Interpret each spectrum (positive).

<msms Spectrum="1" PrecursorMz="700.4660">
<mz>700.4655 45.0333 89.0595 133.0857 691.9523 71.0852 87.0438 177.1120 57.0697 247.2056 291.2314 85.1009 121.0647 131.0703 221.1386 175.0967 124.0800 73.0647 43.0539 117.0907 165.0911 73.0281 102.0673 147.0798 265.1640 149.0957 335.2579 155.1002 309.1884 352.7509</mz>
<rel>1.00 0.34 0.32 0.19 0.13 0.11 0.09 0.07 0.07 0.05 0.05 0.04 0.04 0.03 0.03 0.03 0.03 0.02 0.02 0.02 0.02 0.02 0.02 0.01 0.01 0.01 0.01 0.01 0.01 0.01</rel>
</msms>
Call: Fragments with one fitting formula: 165.0911 C10H13O2+, 131.0703 C6H11O3+, 121.0647 C8H9O+, 117.0907 C6H13O2+, 89.0595 C4H9O2+, 87.0438 C4H7O2+, 85.1009 C6H13+, 73.0647 C4H9O+, 73.0281 C3H5O2+, 71.0852 C5H11+, 57.0697 C4H9+, 45.0333 C2H5O+, 43.0539 C3H7+.

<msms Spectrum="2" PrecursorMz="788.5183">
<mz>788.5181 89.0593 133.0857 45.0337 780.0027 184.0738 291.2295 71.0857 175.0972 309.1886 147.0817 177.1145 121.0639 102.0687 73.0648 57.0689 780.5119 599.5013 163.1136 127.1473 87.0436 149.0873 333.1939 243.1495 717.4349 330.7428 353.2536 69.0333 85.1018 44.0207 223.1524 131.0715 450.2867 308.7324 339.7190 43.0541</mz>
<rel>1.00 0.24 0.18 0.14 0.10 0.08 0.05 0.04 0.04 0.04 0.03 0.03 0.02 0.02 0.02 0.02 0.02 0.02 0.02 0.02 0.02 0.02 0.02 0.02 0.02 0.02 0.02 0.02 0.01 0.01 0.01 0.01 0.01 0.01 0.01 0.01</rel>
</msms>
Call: Fragments with one fitting formula: 89.0593 C4H9O2+, 73.0648 C4H9O+, 71.0857 C5H11+, 69.0333 C4H5O+, 45.0337 C2H5O+.

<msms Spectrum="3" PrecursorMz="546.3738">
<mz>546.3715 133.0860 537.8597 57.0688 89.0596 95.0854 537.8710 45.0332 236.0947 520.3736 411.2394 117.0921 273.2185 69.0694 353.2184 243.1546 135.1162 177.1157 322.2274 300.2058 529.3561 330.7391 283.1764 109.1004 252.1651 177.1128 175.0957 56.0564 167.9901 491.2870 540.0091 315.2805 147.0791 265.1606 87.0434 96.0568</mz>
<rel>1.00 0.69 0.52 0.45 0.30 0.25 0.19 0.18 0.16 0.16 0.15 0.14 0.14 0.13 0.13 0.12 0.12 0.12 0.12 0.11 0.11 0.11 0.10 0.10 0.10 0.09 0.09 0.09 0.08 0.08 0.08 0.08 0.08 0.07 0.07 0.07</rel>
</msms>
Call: Fragments with one fitting formula: 95.0854 C7H11+, 89.0596 C4H9O2+, 45.0332 C2H5O+.

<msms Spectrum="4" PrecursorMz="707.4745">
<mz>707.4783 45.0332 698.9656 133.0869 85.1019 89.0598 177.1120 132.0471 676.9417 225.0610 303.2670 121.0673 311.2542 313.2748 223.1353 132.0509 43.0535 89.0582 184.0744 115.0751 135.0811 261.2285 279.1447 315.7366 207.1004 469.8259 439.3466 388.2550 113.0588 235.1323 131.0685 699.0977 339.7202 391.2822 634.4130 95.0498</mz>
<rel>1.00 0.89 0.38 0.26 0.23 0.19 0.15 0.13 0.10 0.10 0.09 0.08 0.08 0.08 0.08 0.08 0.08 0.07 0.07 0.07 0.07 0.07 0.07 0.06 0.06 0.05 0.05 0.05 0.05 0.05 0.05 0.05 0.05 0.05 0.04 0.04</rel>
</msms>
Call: Fragments with one fitting formula: 115.0751 C6H11O2+, 89.0598 C4H9O2+, 45.0332 C2H5O+.

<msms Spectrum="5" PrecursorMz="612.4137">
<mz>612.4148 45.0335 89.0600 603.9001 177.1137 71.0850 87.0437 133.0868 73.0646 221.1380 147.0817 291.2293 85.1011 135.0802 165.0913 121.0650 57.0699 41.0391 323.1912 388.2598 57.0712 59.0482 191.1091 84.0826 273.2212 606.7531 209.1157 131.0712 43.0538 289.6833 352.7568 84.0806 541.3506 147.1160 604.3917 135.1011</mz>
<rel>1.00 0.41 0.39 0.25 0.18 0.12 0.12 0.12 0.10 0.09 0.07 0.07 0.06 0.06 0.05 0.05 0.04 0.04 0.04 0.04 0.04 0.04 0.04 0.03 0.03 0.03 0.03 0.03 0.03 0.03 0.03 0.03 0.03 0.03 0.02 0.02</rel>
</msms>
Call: Fragments with one fitting formula: 165.0913 C10H13O2+, 135.0802 C9H11O+, 121.0650 C8H9O+, 89.0600 C4H9O2+, 87.0437 C4H7O2+, 85.1011 C6H13+, 84.0806 C5H10N+, 73.0646 C4H9O+, 57.0699 C4H9+, 45.0335 C2H5O+, 43.0538 C3H7+.

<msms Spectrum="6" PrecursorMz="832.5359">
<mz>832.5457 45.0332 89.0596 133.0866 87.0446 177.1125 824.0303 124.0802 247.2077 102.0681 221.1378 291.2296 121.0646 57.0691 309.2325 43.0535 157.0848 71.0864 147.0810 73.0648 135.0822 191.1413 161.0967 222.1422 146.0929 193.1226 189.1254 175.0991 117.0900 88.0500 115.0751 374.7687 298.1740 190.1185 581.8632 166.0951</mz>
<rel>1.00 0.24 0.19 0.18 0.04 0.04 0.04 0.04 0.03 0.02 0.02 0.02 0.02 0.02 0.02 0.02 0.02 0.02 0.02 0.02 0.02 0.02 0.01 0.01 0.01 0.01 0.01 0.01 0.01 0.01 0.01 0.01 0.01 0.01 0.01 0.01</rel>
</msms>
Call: Fragments with one fitting formula: 146.0929 C5H12N3O2+, 121.0646 C8H9O+, 89.0596 C4H9O2+, 73.0648 C4H9O+, 45.0332 C2H5O+.

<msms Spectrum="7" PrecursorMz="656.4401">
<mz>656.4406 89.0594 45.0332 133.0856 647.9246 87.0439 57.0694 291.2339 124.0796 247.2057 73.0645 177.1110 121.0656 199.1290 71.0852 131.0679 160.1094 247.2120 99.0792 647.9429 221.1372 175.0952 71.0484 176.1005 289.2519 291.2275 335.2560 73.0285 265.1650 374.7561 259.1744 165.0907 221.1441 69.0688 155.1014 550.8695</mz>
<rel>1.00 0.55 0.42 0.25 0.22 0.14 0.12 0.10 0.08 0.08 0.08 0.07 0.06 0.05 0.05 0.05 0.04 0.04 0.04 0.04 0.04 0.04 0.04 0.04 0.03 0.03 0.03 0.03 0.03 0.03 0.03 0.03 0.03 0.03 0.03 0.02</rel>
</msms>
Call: Fragments with one fitting formula: 89.0594 C4H9O2+, 87.0439 C4H7O2+, 73.0645 C4H9O+, 73.0285 C3H5O2+, 71.0852 C5H11+, 57.0694 C4H9+, 45.0332 C2H5O+.

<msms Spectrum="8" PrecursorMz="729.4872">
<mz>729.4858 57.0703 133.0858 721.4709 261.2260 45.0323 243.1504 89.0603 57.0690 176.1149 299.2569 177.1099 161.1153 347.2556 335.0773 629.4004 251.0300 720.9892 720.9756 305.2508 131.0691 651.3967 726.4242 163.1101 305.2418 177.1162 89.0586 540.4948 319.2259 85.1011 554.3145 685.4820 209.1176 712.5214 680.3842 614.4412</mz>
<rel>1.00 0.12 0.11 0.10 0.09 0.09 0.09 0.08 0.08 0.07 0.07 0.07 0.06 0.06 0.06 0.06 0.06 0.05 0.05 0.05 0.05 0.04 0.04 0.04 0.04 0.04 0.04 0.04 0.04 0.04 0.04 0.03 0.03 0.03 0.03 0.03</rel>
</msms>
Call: Fragments with one fitting formula: 85.1011 C6H13+, 57.0703 C4H9+.

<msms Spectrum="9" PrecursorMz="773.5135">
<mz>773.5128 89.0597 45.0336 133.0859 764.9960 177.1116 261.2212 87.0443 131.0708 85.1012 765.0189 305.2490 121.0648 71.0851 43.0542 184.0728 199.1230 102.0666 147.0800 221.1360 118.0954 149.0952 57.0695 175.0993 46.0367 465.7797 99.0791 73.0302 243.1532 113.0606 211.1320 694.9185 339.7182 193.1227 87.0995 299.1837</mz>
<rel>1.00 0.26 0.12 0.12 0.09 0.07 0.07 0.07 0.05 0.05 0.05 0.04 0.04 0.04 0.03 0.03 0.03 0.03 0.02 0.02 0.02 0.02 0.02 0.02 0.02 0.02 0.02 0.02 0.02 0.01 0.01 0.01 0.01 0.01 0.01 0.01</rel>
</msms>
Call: Fragments with one fitting formula: 121.0648 C8H9O+, 102.0666 C3H8N3O+, 89.0597 C4H9O2+, 87.0443 C4H7O2+, 85.1012 C6H13+, 71.0851 C5H11+, 57.0695 C4H9+, 45.0336 C2H5O+, 43.0542 C3H7+.

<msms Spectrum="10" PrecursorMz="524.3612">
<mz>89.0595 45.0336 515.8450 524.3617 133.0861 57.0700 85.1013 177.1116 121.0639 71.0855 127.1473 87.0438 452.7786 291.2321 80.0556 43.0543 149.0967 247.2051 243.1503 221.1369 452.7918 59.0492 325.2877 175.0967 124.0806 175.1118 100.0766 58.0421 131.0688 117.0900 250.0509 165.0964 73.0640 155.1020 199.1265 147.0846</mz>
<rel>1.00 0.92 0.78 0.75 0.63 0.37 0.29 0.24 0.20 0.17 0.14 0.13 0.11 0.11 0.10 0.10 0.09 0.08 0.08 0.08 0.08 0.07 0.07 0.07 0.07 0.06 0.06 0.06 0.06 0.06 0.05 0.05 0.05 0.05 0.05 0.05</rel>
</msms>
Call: Fragments with one fitting formula: 89.0595 C4H9O2+, 87.0438 C4H7O2+, 85.1013 C6H13+, 71.0855 C5H11+, 59.0492 C3H7O+, 57.0700 C4H9+, 45.0336 C2H5O+, 43.0543 C3H7+.

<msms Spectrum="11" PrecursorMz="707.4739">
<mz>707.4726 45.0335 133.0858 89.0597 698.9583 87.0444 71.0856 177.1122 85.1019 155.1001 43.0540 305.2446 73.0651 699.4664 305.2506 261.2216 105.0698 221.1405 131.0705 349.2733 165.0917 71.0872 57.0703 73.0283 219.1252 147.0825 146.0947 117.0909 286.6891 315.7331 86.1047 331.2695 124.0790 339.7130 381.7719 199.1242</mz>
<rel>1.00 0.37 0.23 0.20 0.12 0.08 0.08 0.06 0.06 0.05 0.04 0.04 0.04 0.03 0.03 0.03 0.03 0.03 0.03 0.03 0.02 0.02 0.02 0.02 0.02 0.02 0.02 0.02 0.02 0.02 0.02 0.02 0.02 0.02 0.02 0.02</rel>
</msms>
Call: Fragments with one fitting formula: 131.0705 C6H11O3+, 117.0909 C6H13O2+, 105.0698 C8H9+, 89.0597 C4H9O2+, 87.0444 C4H7O2+, 73.0651 C4H9O+, 73.0283 C3H5O2+, 71.0856 C5H11+, 57.0703 C4H9+, 45.0335 C2H5O+, 43.0540 C3H7+.

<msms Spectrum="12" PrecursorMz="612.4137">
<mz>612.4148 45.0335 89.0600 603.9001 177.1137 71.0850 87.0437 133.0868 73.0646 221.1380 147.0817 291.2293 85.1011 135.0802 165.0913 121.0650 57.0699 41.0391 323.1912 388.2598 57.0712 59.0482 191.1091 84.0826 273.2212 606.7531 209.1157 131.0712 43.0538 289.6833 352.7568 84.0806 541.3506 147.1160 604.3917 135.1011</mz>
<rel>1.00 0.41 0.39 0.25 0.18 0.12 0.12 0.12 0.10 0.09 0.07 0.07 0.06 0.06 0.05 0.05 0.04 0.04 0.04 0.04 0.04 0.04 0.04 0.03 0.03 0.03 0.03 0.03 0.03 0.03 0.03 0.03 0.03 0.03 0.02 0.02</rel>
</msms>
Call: Fragments with one fitting formula: 165.0913 C10H13O2+, 135.0802 C9H11O+, 121.0650 C8H9O+, 89.0600 C4H9O2+, 87.0437 C4H7O2+, 85.1011 C6H13+, 84.0806 C5H10N+, 73.0646 C4H9O+, 57.0699 C4H9+, 45.0335 C2H5O+, 43.0538 C3H7+.

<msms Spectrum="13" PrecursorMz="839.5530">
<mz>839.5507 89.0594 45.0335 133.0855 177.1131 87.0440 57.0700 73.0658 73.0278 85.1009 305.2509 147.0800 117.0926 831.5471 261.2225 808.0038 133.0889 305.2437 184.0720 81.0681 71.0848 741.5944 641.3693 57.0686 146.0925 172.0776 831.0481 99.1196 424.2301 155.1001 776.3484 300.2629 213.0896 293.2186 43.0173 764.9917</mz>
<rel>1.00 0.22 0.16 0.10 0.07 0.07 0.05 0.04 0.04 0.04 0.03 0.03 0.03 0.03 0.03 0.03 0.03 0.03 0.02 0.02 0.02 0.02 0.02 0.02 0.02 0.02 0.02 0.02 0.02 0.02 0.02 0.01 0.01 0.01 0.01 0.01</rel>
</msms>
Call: Fragments with one fitting formula: 146.0925 C5H12N3O2+, 89.0594 C4H9O2+, 87.0440 C4H7O2+, 85.1009 C6H13+, 57.0700 C4H9+, 45.0335 C2H5O+.

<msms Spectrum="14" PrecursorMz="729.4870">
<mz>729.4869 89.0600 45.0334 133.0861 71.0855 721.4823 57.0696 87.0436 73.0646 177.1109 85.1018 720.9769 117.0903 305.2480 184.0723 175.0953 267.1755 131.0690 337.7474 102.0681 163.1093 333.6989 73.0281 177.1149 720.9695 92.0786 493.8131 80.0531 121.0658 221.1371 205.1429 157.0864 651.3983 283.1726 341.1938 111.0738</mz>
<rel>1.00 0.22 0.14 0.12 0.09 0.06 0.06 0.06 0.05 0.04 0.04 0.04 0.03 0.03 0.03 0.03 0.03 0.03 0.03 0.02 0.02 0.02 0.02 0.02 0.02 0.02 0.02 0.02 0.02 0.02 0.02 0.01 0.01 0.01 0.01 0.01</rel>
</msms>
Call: Fragments with one fitting formula: 89.0600 C4H9O2+, 73.0646 C4H9O+, 73.0281 C3H5O2+, 71.0855 C5H11+, 57.0696 C4H9+, 45.0334 C2H5O+.
